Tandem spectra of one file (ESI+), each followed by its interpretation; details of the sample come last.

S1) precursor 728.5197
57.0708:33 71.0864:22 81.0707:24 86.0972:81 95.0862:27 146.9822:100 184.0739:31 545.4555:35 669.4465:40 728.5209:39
Likely formula C38H76NO8P ([M+Na]+, ion C38H76NNaO8P+). It comes off at 3.8 min.
Assigned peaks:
- 57.0708 C4H9+
- 71.0864 C5H11+
- 81.0707 C6H9+
- 86.0972 C5H12N+
- 95.0862 C7H11+
- 146.9822 C2H5NaO4P+
- 545.4555 C33H62NaO4+ loss of C5H14NO4P
- 728.5209 C38H76NNaO8P+ (precursor)

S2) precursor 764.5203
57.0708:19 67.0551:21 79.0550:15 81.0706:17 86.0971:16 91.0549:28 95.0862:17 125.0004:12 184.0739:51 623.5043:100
Ion formula C43H75NO8P+; adduct and structure open. Likely class: Glycerophospholipids. It comes off at 3.8 min.
Assigned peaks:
- 57.0708 C4H9+
- 67.0551 C5H7+
- 79.0550 C6H7+
- 81.0706 C6H9+
- 86.0971 C5H12N+
- 91.0549 C7H7+
- 95.0862 C7H11+
- 125.0004 C2H6O4P+
- 184.0739 C5H15NO4P+

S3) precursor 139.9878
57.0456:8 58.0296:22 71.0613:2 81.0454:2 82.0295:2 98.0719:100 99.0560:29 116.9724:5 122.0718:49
No confident formula. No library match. It comes off at 3.9 min.

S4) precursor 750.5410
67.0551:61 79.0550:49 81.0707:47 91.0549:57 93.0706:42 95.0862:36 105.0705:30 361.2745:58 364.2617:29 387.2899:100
Ion formula probably C41H78NNaO7P+. This ion alone may not settle the call. It comes off at 4.0 min.
Assigned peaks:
- 67.0551 C5H7+
- 79.0550 C6H7+
- 81.0707 C6H9+
- 91.0549 C7H7+
- 93.0706 C7H9+
- 95.0862 C7H11+
- 105.0705 C8H9+

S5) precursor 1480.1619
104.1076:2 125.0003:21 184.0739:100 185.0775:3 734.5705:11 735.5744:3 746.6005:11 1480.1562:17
A weak lead: SM 36:2;O2, C41H81N2O6P, [2M+Na]+. This ion alone may not settle the call. It comes off at 4.1 min.

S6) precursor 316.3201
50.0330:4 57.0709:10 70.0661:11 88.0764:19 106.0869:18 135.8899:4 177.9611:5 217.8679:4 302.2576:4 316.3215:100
Likely formula C19H41NO2 ([M+H]+, ion C19H42NO2+). A better scan would help confirm this. It comes off at 4.1 min.
Assigned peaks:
- 57.0709 C4H9+
- 70.0661 C4H8N+
- 88.0764 C4H10NO+
- 106.0869 C4H12NO2+
- 316.3215 C19H42NO2+ (precursor)
Candidates, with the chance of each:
- 2-[2-hydroxyethyl(pentadecyl)amino]ethanol, CCCCCCCCCCCCCCCN(CCO)CCO as [M+H]+ 29%
- FA 19:0, CCCCCCCCCCCCCCCCCCC(=O)O as [M+NH4]+ 14%
- Methyl stearate, CCCCCCCCCCCCCCCCCC(=O)OC as [M+NH4]+ 11%
- not listed 46%

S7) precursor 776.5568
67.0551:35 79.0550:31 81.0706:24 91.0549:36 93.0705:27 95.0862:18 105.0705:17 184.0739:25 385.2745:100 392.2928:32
Ion formula probably C45H79NO7P+. It comes off at 4.2 min.
Assigned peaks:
- 67.0551 C5H7+
- 79.0550 C6H7+
- 81.0706 C6H9+
- 91.0549 C7H7+
- 93.0705 C7H9+
- 95.0862 C7H11+
- 105.0705 C8H9+
- 184.0739 C5H15NO4P+
- 392.2928 C24H40O4+•

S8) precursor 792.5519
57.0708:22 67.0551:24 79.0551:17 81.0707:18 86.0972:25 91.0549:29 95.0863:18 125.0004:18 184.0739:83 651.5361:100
Ion formula probably C45H79NO8P+. It comes off at 4.2 min.
Assigned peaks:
- 57.0708 C4H9+
- 67.0551 C5H7+
- 79.0551 C6H7+
- 81.0707 C6H9+
- 86.0972 C5H12N+
- 91.0549 C7H7+
- 95.0863 C7H11+
- 125.0004 C2H6O4P+
- 184.0739 C5H15NO4P+

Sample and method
Source: Mus musculus
Mass spectrometer: Q Exactive Plus
Preparation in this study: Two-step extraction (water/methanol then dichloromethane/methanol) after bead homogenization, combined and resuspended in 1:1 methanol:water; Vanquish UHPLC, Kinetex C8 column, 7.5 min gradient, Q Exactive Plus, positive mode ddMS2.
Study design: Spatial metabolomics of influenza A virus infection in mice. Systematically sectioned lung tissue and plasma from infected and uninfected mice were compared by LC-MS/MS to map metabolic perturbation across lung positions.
Sample: method: C8 reverse phase, positive polarity, ddMS2, Q Exactive Plus; extract: methanol-water then dichloromethane-methanol; treatment: uninfected control; latitude and longitude as deposited: 35.19 N, 97.44 W; material: lung tissue; health: healthy
Project: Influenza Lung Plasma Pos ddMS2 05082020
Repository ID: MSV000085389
